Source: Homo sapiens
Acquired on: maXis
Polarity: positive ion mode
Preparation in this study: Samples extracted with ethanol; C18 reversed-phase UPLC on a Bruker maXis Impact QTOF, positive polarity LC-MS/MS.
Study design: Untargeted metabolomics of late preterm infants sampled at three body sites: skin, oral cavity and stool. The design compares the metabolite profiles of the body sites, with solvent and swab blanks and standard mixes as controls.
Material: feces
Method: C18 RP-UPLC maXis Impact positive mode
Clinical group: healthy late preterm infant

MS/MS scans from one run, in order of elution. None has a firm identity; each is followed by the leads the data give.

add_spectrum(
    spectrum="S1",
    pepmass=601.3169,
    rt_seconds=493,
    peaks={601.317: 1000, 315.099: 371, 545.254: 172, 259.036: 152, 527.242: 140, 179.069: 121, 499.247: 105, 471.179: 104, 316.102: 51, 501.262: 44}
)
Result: Likely formula C28H51O10P ([M+Na]+, ion C28H51NaO10P+). This scan alone may not settle the call.
Peaks:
  m/z 601.317 C28H51NaO10P+ (precursor)
  m/z 545.254 C24H43NaO10P+ (loss of C4H8)
  m/z 527.242 C24H41NaO9P+ (loss of C4H10O)
  m/z 471.179 C20H33NaO9P+

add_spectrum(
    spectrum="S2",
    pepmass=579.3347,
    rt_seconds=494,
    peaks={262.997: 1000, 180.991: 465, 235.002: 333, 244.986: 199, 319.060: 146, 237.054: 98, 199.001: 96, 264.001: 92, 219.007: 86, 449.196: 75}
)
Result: Tentative composition C28H52O10P+. This scan alone may not settle the call.

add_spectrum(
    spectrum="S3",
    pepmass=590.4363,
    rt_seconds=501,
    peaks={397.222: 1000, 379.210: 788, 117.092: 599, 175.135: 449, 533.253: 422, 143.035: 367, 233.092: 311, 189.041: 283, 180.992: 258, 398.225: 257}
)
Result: Unknown.

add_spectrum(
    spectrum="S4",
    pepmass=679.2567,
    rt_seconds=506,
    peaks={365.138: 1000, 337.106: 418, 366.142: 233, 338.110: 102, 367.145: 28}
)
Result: Candidate ion formulas, none certain: C33H43O15+ (score 0.28, explains 89%); C31H44NaO15+ (score 0.10, explains 89%); C28H43N2O17+ (score 0.08, explains 89%).

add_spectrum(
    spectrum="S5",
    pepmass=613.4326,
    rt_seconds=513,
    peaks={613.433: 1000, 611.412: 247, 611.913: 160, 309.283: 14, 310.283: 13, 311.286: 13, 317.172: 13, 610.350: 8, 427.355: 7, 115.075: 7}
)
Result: Composition C32H62NaO9+; not identified further. Another ion of the same compound would help confirm this.

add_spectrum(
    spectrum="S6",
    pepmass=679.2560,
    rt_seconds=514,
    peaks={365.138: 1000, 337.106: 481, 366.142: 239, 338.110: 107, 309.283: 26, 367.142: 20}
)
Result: Candidate ion formulas, none certain: C33H43O15+ (score 0.23, explains 81%); C40H39O10+ (score 0.14, explains 81%); C31H44NaO15+ (score 0.13, explains 81%).

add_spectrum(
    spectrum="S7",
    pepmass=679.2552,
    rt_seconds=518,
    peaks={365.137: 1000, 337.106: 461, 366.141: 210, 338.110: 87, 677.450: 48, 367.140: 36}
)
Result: Candidate ion formulas, none certain: C40H39O10+ (score 0.14, explains 87%).

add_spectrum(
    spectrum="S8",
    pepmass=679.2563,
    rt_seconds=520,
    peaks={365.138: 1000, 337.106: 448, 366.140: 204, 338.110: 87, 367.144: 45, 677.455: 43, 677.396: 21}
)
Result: Candidate ion formulas, none certain: C31H44NaO15+ (score 0.09, explains 83%).

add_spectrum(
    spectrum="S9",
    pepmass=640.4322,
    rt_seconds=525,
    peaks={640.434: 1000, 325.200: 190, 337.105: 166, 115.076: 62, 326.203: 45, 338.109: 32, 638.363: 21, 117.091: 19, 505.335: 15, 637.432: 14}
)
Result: Candidate ion formulas, none certain: C35H63NO7P+ (score 0.10, explains 79%).

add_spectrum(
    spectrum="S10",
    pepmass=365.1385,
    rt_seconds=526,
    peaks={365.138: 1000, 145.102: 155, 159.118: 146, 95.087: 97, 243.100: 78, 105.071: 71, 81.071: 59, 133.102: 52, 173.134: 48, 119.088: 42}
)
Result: Tentative composition C22H21O5+.
Peaks:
  m/z 365.138 C22H21O5+ (precursor)
  m/z 243.100 C15H15O3+
  m/z 159.118 C12H15+
  m/z 145.102 C11H13+
  m/z 133.102 C10H13+
  m/z 105.071 C8H9+
  m/z 95.087 C7H11+
  m/z 81.071 C6H9+

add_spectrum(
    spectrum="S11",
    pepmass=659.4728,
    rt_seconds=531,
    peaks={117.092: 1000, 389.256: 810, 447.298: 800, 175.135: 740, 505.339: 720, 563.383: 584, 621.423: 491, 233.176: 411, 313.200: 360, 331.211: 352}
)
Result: Candidate ion formulas, none certain: C36H67O10+ (score 0.30, explains 87%).

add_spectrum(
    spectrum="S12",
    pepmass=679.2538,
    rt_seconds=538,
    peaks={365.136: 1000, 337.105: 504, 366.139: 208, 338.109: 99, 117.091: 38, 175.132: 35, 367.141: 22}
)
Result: Candidate ion formulas, none certain: C40H39O10+ (score 0.30, explains 87%).

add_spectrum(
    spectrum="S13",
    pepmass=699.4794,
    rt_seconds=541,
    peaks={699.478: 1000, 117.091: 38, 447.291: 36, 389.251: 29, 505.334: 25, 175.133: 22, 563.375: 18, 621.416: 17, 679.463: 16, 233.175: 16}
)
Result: Tentative composition C38H69NO8P+. The selected precursor is its M+1 isotope peak.

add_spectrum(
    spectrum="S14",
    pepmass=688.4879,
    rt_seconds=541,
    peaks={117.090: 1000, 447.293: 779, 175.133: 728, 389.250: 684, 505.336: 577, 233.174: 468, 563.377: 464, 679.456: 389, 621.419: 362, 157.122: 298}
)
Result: Candidate ion formulas, none certain: C37H71NO8P+ (score 0.16, explains 84%).

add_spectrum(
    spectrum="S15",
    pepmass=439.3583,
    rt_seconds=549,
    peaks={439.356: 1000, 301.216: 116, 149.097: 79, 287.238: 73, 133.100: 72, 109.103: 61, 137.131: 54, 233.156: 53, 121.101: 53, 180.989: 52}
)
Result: Likely formula C30H46O2 ([M+H]+, ion C30H47O2+). Likely class: Prenol lipids.
Peaks:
  m/z 439.356 C30H47O2+ (precursor)
  m/z 301.216 C20H29O2+
  m/z 287.238 C20H31O+
  m/z 233.156 C15H21O2+
  m/z 149.097 C10H13O+
  m/z 137.131 C10H17+
  m/z 133.100 C10H13+
  m/z 121.101 C9H13+
  m/z 109.103 C8H13+

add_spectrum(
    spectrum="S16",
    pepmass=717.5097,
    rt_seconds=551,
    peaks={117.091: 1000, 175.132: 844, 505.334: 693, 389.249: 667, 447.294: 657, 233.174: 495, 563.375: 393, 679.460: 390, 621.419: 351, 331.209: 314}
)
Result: Candidate ion formulas, none certain: C38H73N2O8S+ (score 0.09, explains 91%).

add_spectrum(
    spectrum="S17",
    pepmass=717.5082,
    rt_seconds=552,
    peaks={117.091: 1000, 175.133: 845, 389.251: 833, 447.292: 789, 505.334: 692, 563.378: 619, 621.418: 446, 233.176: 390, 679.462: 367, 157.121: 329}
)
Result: Candidate ion formulas, none certain: C38H73N2O8S+ (score 0.08, explains 92%).

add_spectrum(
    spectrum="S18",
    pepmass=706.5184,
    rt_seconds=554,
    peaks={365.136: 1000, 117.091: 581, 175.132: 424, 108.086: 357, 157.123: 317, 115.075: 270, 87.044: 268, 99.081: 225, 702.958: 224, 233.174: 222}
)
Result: Tentative composition C41H73NO6P+. Another ion of the same compound would help confirm this.

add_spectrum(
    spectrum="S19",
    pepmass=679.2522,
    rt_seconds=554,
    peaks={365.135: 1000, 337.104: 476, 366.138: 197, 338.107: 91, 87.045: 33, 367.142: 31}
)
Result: Candidate ion formulas, none certain: C40H39O10+ (score 0.15, explains 92%).

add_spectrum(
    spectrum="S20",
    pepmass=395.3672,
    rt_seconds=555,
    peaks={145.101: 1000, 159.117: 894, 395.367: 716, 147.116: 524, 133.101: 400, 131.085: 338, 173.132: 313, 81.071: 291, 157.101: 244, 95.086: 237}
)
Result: Tentative composition C29H47+. Likely class: Steroids and steroid derivatives.
Candidates, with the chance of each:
  Ikshusterol, CCC(CCC(C)C1CCC2C3C(O)C=C4CC(O)CCC4(C)C3CCC12C)C(C)C as [M+H-2H2O]+: 0.19
  Stigmast-4-ene-3,6-diol, CCC(CCC(C)C1CCC2C3CC(O)C4=CC(O)CCC4(C)C3CCC12C)C(C)C as [M+H-2H2O]+: 0.04
  CCC(CCC(C)C1CCC2C3C=CC4=CC=CCC4(C)C3CCC12C)C(C)C as [M+H]+: 0.04
  other: 0.73
Peaks:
  m/z 395.367 C29H47+ (precursor)
  m/z 173.132 C13H17+
  m/z 159.117 C12H15+
  m/z 157.101 C12H13+
  m/z 147.116 C11H15+
  m/z 145.101 C11H13+
  m/z 133.101 C10H13+
  m/z 131.085 C10H11+
  m/z 95.086 C7H11+
  m/z 81.071 C6H9+

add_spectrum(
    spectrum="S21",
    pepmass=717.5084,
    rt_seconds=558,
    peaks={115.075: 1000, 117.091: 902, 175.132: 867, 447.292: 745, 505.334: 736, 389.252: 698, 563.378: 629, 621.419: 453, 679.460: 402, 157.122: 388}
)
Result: Candidate ion formulas, none certain: C39H74O9P+ (score 0.45, explains 95%); C46H69O6+ (score 0.11, explains 95%).

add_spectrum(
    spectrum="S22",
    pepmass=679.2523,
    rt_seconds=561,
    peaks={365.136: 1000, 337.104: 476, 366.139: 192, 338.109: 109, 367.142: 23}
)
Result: Candidate ion formulas, none certain: C40H39O10+ (score 0.12, explains 96%).

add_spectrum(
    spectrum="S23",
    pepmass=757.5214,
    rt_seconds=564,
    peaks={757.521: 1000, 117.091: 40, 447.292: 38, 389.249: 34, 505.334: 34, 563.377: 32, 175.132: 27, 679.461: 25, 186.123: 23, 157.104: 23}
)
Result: Tentative composition C42H75N2NaO6P+. Another ion of the same compound would help confirm this.

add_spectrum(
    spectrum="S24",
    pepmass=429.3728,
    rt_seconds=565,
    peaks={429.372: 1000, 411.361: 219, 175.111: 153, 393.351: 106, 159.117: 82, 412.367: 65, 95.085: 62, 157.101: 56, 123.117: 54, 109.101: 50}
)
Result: Tentatively CCC(CCC(C)C1CCC2C3C(=O)C=C4CC(O)CCC4(C)C3CCC12C)C(C)C or a related isomer (C29H48O2, [M+H]+). Likely class: Steroids and steroid derivatives.
Candidates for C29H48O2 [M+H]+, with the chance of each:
  CCC(CCC(C)C1CCC2C3C(=O)C=C4CC(O)CCC4(C)C3CCC12C)C(C)C: 0.24
  6alpha-hydroxystigmast-4-en-3-one, CCC(CCC(C)C1CCC2C3CC(O)C4=CC(=O)CCC4(C)C3CCC12C)C(C)C: 0.10
  CCC(CCC(C)C1CCC2C3C(C=O)=C4CC(O)CCC4(C)C3CCC12C)C(C)C: 0.05
  other: 0.61
Peaks:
  m/z 429.372 C29H49O2+ (precursor)
  m/z 411.361 C29H47O+ (loss of H2O)
  m/z 393.351 C29H45+ (loss of 2 H2O)
  m/z 175.111 C12H15O+
  m/z 159.117 C12H15+
  m/z 157.101 C12H13+
  m/z 123.117 C9H15+
  m/z 109.101 C8H13+
  m/z 95.085 C7H11+

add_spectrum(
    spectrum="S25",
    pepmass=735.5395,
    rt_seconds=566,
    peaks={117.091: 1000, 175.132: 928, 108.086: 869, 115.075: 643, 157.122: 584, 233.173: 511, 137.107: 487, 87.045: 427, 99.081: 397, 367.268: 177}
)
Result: Tentative composition C42H76N2O6P+. This scan alone may not settle the call.
Peaks:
  m/z 367.268 C17H40N2O4P+
  m/z 175.132 C9H19O3+
  m/z 157.122 C9H17O2+
  m/z 137.107 C8H13N2+
  m/z 117.091 C6H13O2+
  m/z 115.075 C6H11O2+
  m/z 99.081 C6H11O+
  m/z 87.045 C4H7O2+

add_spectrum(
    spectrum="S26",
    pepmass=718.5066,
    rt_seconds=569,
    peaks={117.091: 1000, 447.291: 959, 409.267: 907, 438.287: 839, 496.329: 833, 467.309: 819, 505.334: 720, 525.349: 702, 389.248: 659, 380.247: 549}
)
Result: Candidate ion formulas, none certain: C38H73NO9P+ (score 0.13, explains 87%).

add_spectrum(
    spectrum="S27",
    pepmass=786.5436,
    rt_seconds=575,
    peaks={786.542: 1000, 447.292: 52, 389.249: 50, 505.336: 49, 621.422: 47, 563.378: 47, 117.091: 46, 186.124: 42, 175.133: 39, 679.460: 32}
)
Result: Probably PC O-36:6, C44H78NO7P, as [M+Na]+. Another ion of the same compound would help confirm this.
Peaks:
  m/z 786.542 C44H78NNaO7P+ (precursor)
  m/z 186.124 C11H17NNa+
  m/z 175.133 C9H19O3+
  m/z 117.091 C6H13O2+

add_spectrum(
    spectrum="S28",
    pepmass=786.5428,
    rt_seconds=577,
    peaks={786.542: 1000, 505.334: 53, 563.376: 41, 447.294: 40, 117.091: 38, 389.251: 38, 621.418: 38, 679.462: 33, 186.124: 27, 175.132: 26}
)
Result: Tentative composition C44H78NNaO7P+. Another ion of the same compound would help confirm this.

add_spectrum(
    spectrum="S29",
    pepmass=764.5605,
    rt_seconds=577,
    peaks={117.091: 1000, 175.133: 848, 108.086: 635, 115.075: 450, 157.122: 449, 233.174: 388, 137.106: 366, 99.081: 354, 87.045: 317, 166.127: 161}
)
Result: Tentative composition C44H79NO7P+. This scan alone may not settle the call.
Peaks:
  m/z 233.174 C12H25O4+
  m/z 175.133 C9H19O3+
  m/z 157.122 C9H17O2+
  m/z 117.091 C6H13O2+
  m/z 115.075 C6H11O2+
  m/z 99.081 C6H11O+
  m/z 87.045 C4H7O2+

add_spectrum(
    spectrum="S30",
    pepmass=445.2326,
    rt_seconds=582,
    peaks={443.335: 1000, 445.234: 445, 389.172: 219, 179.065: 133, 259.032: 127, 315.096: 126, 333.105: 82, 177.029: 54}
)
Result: Tentative composition C20H39NaO7P+.

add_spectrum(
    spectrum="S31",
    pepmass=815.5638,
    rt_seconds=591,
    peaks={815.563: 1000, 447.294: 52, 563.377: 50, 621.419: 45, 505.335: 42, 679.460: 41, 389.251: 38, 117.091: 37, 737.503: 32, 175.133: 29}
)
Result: Tentative composition C46H81NaO8P+. Another ion of the same compound would help confirm this.

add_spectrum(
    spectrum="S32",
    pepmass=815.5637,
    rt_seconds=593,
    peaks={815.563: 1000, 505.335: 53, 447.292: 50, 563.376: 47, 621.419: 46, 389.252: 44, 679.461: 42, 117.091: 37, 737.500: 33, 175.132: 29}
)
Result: Tentative composition C46H81NaO8P+. Another ion of the same compound would help confirm this.

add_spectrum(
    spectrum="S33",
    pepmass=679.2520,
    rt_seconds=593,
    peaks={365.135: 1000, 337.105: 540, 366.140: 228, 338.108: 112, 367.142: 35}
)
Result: Candidate ion formulas, none certain: C40H39O10+ (score 0.11, explains 96%).

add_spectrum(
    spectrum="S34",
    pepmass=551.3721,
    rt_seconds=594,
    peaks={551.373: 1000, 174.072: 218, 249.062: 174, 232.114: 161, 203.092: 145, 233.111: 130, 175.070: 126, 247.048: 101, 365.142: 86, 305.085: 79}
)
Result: No annotation.
